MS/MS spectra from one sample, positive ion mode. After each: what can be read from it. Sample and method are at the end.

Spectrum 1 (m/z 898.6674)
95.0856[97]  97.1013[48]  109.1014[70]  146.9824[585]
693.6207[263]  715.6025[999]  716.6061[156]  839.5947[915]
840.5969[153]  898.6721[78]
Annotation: Tentatively the lipid PC O-44:6 (C52H94NO7P, [M+Na]+). Eluted at 23.1 min.
Assigned peaks: 898.6721 precursor; 839.5947 C49H85NaO7P+; 693.6207 C47H81O3+; 146.9824 C2H5NaO4P+; 109.1014 C8H13+; 97.1013 C7H13+; 95.0856 C7H11+

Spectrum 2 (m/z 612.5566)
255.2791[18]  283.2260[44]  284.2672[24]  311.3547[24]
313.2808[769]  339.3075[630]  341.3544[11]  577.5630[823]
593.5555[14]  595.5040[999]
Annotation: Best ion formula, uncertain: C37H74NO5+. This scan alone may not settle the call. Some main peaks are unassigned, so the spectrum may be mixed. Eluted at 23.3 min.

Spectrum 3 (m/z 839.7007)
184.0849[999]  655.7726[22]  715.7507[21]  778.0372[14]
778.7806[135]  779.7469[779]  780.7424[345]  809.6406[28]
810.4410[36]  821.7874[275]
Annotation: The ion is C49H96N2O6P+. This scan alone may not settle the call. Some main peaks are unassigned, so the spectrum may be mixed. Eluted at 23.3 min.

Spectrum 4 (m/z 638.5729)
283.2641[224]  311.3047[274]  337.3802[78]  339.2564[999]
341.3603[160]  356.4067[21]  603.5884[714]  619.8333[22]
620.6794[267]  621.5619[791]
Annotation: The ion is C39H76NO5+. This scan alone may not settle the call. Some main peaks are unassigned, so the spectrum may be mixed. Eluted at 23.5 min.

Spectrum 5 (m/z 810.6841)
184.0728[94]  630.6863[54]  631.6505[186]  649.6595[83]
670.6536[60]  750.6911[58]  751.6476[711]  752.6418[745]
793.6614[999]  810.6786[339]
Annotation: The ion is C48H92NO8+. Class: Sphingolipids. This scan alone may not settle the call. Eluted at 23.5 min.
Assigned peaks: 810.6786 precursor; 752.6418 C45H86NO7+; 751.6476 C46H87O7+; 670.6536 C45H84NO2+

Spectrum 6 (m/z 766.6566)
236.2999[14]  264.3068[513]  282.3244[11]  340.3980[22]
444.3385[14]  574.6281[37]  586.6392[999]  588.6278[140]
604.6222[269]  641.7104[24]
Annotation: The ion is C46H88NO7+. This scan alone may not settle the call. Eluted at 23.5 min.

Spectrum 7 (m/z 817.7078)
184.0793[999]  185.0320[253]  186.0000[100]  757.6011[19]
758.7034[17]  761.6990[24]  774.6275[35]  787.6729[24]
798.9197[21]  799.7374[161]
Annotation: Best ion formula, uncertain: C47H96N2O6P+. The selected precursor is its M+2 isotope peak. Eluted at 23.6 min.

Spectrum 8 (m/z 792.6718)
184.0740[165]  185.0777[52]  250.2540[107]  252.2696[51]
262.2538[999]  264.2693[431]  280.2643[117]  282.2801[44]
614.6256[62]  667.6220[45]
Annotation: Tentatively the lipid HexCer 42:2;O2 (C48H91NO8, [M+H-H2O]+). Eluted at 23.7 min.
Assigned peaks: 614.6256 C42H80NO+; 282.2801 C18H36NO+; 280.2643 C18H34NO+; 264.2693 C18H34N+; 262.2538 C18H32N+; 252.2696 C17H34N+; 250.2540 C17H32N+; 184.0740 C9H12O4+•

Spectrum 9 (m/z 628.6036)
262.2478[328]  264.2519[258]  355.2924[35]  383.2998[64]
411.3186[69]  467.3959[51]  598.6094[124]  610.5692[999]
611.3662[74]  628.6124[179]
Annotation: Probably Cer 42:3;O2, C42H79NO3, as [M+H-H2O]+. This scan alone may not settle the call. Eluted at 23.7 min.
Assigned peaks: 610.5692 C42H74O2+•

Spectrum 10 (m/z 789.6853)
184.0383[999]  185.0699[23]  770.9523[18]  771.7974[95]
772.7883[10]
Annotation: Tentatively the lipid SM 40:0;O2 (C45H93N2O6P, [M+H]+). This scan alone may not settle the call. Eluted at 23.7 min.
Assigned peaks: 184.0383 C4H11NO5P+

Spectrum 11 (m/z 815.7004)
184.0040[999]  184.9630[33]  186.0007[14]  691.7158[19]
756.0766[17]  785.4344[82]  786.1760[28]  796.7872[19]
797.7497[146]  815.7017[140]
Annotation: Best ion formula, uncertain: C47H96N2O6P+. Eluted at 23.7 min.

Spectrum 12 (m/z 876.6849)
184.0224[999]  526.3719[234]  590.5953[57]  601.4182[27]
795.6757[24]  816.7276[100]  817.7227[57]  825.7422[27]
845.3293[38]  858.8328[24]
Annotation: Best ion formula, uncertain: C52H95NO7P+. This scan alone may not settle the call. Eluted at 23.8 min.

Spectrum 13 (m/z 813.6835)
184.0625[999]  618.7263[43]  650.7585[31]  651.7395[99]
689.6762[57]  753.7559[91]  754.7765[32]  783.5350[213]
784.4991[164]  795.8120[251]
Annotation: The ion is C47H94N2O6P+. This scan alone may not settle the call. Eluted at 23.8 min.

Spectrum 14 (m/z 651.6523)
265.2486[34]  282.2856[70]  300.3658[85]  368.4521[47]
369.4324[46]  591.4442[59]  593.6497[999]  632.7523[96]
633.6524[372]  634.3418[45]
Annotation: Likely inorganic or metal-containing ion. This scan alone may not settle the call. Eluted at 24.0 min.

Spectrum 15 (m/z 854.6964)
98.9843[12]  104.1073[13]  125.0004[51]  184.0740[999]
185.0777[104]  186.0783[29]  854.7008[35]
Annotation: Ion C50H97NO7P+, likely [M+H]+ of C50H96NO7P; structure open. Eluted at 24.0 min.
Assigned peaks: 854.7008 precursor; 184.0740 C5H15NO4P+; 125.0004 C2H6O4P+

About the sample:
Mass spectrometer: LTQ Velos ETD
Run type: pooled QC
Method: LC-MS/MS lipidomics positive mode
Data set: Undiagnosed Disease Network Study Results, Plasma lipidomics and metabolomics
